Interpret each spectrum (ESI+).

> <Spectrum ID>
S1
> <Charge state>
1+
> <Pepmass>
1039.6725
Ion at 521.3427, int. 2
Ion at 520.3405, int. 23
Ion at 502.3317, int. 5
Ion at 184.0735, int. 94 [C5H15NO4P+]
Ion at 129.1024, int. 4 [C6H13N2O+]
Ion at 124.9999, int. 2
Ion at 120.0810, int. 2
Ion at 104.1071, int. 100 [C5H14NO+]
Ion at 86.0967, int. 26 [C5H12N+]
Ion at 84.0810, int. 2
Ion at 72.0810, int. 7 [C4H10N+]
Ion at 70.0654, int. 6 [C4H8N+]
Ion at 60.0812, int. 4 [C3H10N+]
-> Ion formula probably C52H101N2O14P2+. Confidence 0.80. It comes off at 361 s.

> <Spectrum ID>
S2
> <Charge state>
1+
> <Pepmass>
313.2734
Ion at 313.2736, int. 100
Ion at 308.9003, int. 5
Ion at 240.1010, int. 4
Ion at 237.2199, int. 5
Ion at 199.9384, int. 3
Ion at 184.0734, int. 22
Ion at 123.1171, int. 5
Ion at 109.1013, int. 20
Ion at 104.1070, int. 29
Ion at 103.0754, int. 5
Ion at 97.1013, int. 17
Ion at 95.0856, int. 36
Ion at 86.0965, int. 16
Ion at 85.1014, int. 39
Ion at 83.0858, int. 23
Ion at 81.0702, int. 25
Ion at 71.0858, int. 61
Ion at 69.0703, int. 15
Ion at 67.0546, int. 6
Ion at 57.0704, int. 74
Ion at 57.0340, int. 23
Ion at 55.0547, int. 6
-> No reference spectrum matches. No formula scored well. Low-mass fragments fit 123.1171 C9H15+, 109.1013 C8H13+, 104.1070 C5H14NO+, 103.0754 C5H11O2+, 97.1013 C7H13+, 95.0856 C7H11+, 86.0965 C5H12N+, 85.1014 C6H13+, 83.0858 C6H11+, 81.0702 C6H9+, 71.0858 C5H11+, 69.0703 C5H9+, 67.0546 C5H7+, 57.0704 C4H9+, 57.0340 C3H5O+, 55.0547 C4H7+. Commonly read as 104.1070 (choline), though other structures fit. It comes off at 361 s.

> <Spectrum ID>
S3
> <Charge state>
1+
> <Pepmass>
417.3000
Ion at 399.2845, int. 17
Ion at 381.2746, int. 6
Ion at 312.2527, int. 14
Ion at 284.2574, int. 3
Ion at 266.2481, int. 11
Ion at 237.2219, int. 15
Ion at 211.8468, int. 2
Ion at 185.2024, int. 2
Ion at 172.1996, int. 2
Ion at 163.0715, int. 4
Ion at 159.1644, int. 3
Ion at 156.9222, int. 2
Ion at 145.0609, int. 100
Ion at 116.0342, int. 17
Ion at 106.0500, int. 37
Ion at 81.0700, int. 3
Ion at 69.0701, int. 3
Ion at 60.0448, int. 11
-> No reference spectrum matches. No formula scored well. Low-mass fragments fit 145.0609 C5H9N2O3+, 116.0342 C4H6NO3+, 106.0500 C3H8NO3+, 60.0448 C2H6NO+. It comes off at 362 s.

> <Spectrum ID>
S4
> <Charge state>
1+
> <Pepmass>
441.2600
Ion at 360.0811, int. 3
Ion at 300.2637, int. 3
Ion at 299.2572, int. 13 [C18H35O3+]
Ion at 229.0478, int. 11 [C6H14O7P+]
Ion at 173.0211, int. 14 [C3H10O6P+]
Ion at 155.0105, int. 100 [C3H8O5P+]
Ion at 103.0495, int. 2
Ion at 98.9841, int. 42 [H4O4P+]
Ion at 97.8593, int. 2
Ion at 97.1012, int. 4
Ion at 95.0854, int. 4 [C7H11+]
Ion at 85.0286, int. 5 [C4H5O2+]
Ion at 83.0857, int. 9 [C6H11+]
Ion at 71.0857, int. 3
Ion at 69.0700, int. 3
Ion at 62.0604, int. 3
Ion at 57.0703, int. 3
Ion at 57.0339, int. 4 [C3H5O+]
-> Tentatively the lipid LPG O-14:1 (C20H41O8P, [M+H]+). Confidence 0.63. It comes off at 364 s.

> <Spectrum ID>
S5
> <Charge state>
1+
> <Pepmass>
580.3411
Ion at 563.7597, int. 3
Ion at 479.3388, int. 4
Ion at 411.7068, int. 3
Ion at 373.6849, int. 3
Ion at 308.0909, int. 30
Ion at 296.8190, int. 3
Ion at 295.9915, int. 4
Ion at 245.0609, int. 4
Ion at 239.2205, int. 3
Ion at 233.0599, int. 33
Ion at 215.0503, int. 3
Ion at 198.9678, int. 4
Ion at 179.0488, int. 100
Ion at 162.0221, int. 86 [C5H8NO3S+]
Ion at 155.0104, int. 4
Ion at 149.1327, int. 14 [C11H17+]
Ion at 147.1165, int. 4
Ion at 144.0117, int. 19 [C5H6NO2S+]
Ion at 137.1324, int. 5 [C10H17+]
Ion at 135.1168, int. 13 [C10H15+]
Ion at 130.0498, int. 6 [C5H8NO3+]
Ion at 123.1168, int. 11 [C9H15+]
Ion at 121.1014, int. 18 [C9H13+]
Ion at 119.0861, int. 3
Ion at 116.0167, int. 7 [C4H6NOS+]
Ion at 109.1015, int. 21 [C8H13+]
Ion at 107.0857, int. 12 [C8H11+]
Ion at 104.1069, int. 37 [C5H14NO+]
Ion at 96.0897, int. 3
Ion at 95.0857, int. 29 [C7H11+]
Ion at 93.0699, int. 13 [C7H9+]
Ion at 86.0966, int. 11 [C5H12N+]
Ion at 81.0702, int. 71 [C6H9+]
Ion at 76.0218, int. 70 [C2H6NS+]
Ion at 69.0703, int. 16 [C5H9+]
Ion at 67.0547, int. 5 [C5H7+]
-> Tentatively CC(C)=CCCC(C)=CCCC(C)=CCCC(C)=CCSCC(NC(=O)CCC(N)C(=O)O)C(=O)NCC(=O)O or a related isomer (C30H49N3O6S, [M+H]+). Confidence 0.53. It comes off at 365 s.
Candidates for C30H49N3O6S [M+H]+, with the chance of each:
- CC(C)=CCCC(C)=CCCC(C)=CCCC(C)=CCSCC(NC(=O)CCC(N)C(=O)O)C(=O)NCC(=O)O (53%)
- CC(C)=CCCC(C)=CCCC(C)=CCCC(C)=CCNC(CCC(=O)NC(CS)C(=O)NCC(=O)O)C(=O)O (8%)
- not listed (39%)

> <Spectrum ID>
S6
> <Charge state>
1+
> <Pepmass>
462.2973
Ion at 462.2999, int. 51 [precursor]
Ion at 445.2944, int. 5
Ion at 444.2879, int. 47 [C23H43NO5P+]
Ion at 388.2604, int. 11 [C20H39NO4P+]
Ion at 337.2521, int. 6
Ion at 309.2972, int. 8
Ion at 308.2946, int. 100 [C20H38NO+]
Ion at 291.2875, int. 9
Ion at 290.2841, int. 93 [C20H36N+]
Ion at 247.2433, int. 5 [C18H31+]
Ion at 198.0532, int. 4 [C5H13NO5P+]
Ion at 180.1748, int. 6 [C12H22N+]
Ion at 155.0104, int. 7 [C3H8O5P+]
Ion at 147.1172, int. 5 [C11H15+]
Ion at 142.0264, int. 6 [C2H9NO4P+]
Ion at 135.1166, int. 9 [C10H15+]
Ion at 133.1013, int. 5 [C10H13+]
Ion at 126.0222, int. 7
Ion at 121.1012, int. 13 [C9H13+]
Ion at 119.0858, int. 6 [C9H11+]
Ion at 109.1011, int. 13 [C8H13+]
Ion at 107.0857, int. 10 [C8H11+]
Ion at 105.0701, int. 5 [C8H9+]
Ion at 98.9842, int. 10 [H4O4P+]
Ion at 95.0856, int. 26 [C7H11+]
Ion at 93.0699, int. 14 [C7H9+]
Ion at 84.0810, int. 12 [C5H10N+]
Ion at 83.0856, int. 7 [C6H11+]
Ion at 82.0653, int. 5 [C5H8N+]
Ion at 81.0701, int. 34 [C6H9+]
Ion at 79.0544, int. 10 [C6H7+]
Ion at 70.0655, int. 12 [C4H8N+]
Ion at 69.0702, int. 12 [C5H9+]
Ion at 67.0546, int. 19 [C5H7+]
Ion at 56.0501, int. 7 [C3H6N+]
Ion at 55.0548, int. 7 [C4H7+]
-> Likely the lipid LPE O-18:3 (C23H44NO6P, [M+H]+). Confidence 0.85. It comes off at 365 s.

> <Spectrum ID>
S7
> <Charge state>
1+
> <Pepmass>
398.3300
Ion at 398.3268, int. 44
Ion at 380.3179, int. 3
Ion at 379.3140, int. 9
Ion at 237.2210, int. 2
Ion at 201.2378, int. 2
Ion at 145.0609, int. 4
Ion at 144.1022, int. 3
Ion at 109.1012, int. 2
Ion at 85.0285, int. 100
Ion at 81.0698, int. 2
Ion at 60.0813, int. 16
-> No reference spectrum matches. No formula scored well. Low-mass fragments fit 85.0285 C4H5O2+, 60.0813 C3H10N+. Commonly read as 85.0285 (the acylcarnitine marker), though other structures fit. It comes off at 366 s.

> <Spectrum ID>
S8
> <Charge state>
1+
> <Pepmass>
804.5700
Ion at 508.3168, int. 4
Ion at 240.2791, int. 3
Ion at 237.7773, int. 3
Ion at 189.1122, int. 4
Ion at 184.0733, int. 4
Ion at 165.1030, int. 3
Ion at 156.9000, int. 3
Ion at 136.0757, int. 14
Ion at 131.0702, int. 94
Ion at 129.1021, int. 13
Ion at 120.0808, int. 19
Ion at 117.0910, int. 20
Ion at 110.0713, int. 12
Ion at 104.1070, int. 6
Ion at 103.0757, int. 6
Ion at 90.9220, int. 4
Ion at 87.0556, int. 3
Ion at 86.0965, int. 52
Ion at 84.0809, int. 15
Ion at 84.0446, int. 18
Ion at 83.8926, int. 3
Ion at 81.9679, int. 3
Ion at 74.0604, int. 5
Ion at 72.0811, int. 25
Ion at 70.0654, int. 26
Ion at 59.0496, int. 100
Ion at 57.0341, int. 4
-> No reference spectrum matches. No formula scored well. Low-mass fragments fit 136.0757 C8H10NO+, 131.0702 C6H11O3+, 129.1021 C6H13N2O+, 120.0808 C8H10N+, 117.0910 C6H13O2+, 110.0713 C5H8N3+, 104.1070 C5H14NO+, 103.0757 C5H11O2+, 86.0965 C5H12N+, 84.0809 C5H10N+, 84.0446 C4H6NO+, 72.0811 C4H10N+, 70.0654 C4H8N+, 59.0496 C3H7O+. Commonly read as 120.0808 (phenylalanine immonium), 84.0809 (lysine or pipecolate immonium), 84.0446 (glutamate or glutamine fragment), though other structures fit. It comes off at 367 s.

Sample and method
Source: Mus musculus
Acquired on: Q Exactive
Preparation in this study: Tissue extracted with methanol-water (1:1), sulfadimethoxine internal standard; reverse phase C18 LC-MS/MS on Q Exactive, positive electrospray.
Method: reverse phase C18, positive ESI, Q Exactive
Material: caecum
Extract: methanol-water (1:1)
Data set: ABX 3D Mouse Plates 1-16
